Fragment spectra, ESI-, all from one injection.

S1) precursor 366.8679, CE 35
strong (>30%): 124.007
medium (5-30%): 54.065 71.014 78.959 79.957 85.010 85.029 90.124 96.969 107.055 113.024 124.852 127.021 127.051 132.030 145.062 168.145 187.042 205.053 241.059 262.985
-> Unassigned. The spectrum may be mixed. tR 40 s.

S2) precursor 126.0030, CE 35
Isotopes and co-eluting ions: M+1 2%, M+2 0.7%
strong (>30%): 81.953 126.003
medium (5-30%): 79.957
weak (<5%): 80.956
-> Reads as inorganic or metal-containing ion. tR 42 s.

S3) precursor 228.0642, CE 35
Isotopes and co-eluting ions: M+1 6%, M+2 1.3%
strong (>30%): 78.959 [O3P- metaphosphate] 168.043 [C4H11NO4P- (loss of C2H4O2)]
weak (<5%): 96.969 122.985 [C2H4O4P-]
-> Likely Phosphocholine, C[N+](C)(C)CCOP(=O)([O-])O (C5H14NO4P, [M+HCOO]-). tR 41 s.
Structure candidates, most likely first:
  Phosphocholine, C[N+](C)(C)CCOP(=O)([O-])O as [M+HCOO]- 0.88
  Demanyl phosphate, CN(C)CCOP(=O)(O)O as [M+CH3COO]- 0.03
  something else 0.09

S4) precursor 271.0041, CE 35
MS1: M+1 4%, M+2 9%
strong (>30%): 124.007 [C2H6NO3S-]
medium (5-30%): 79.957
-> Ion formula probably C4H12N2NaO6S2-. Another ion of the same compound would help confirm this. tR 42 s.

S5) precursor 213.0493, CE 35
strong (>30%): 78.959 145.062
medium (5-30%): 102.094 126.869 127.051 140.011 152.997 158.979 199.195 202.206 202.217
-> The ion is C6H10N2NaO5-. Another ion of the same compound would help confirm this. Some main peaks are unassigned, so the spectrum may be mixed. tR 41 s.

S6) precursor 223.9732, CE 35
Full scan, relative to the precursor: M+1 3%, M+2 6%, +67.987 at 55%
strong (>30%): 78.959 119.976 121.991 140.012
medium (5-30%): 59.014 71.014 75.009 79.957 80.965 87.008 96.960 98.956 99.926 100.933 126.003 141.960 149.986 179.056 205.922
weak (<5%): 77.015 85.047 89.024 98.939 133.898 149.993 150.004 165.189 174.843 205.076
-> Reads as inorganic or metal-containing ion. tR 40 s.

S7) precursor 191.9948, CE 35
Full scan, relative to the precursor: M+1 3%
strong (>30%): 79.957 124.007 [C2H6NO3S- taurine]
weak (<5%): 74.025 82.997 102.056 109.143 128.035 146.046 149.015
-> Likely Taurine, NCCS(=O)(=O)O (C2H7NO3S, [M-H+HCOONa]-). Another ion of the same compound would help confirm this. tR 41 s.

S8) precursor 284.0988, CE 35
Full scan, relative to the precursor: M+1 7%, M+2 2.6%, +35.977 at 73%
strong (>30%): 74.024 [C2H4NO2-] 104.035 [C3H6NO3-]
medium (5-30%): 124.007
-> Ion formula probably C9H18NO9-. tR 41 s.
Structure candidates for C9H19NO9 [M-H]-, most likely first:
  NC(CO)C(=O)OC(O)C(O)C(O)C(O)C(O)CO (in silico) 0.15
  something else 0.85

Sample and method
Sample origin: Homo sapiens
Mass spectrometer: Thermo Fusion Tribrid Orbitrap
Treatment: before FMT-AID
Material: colon biopsy
Clinical group: ulcerative colitis
Sample metadata: chromatography: Reversed phase; ACQUITY UPLC CSH C18 (100 x 1 mm, 1.7 um); factor: Pre-FMT; sample source: Biopsy
Project: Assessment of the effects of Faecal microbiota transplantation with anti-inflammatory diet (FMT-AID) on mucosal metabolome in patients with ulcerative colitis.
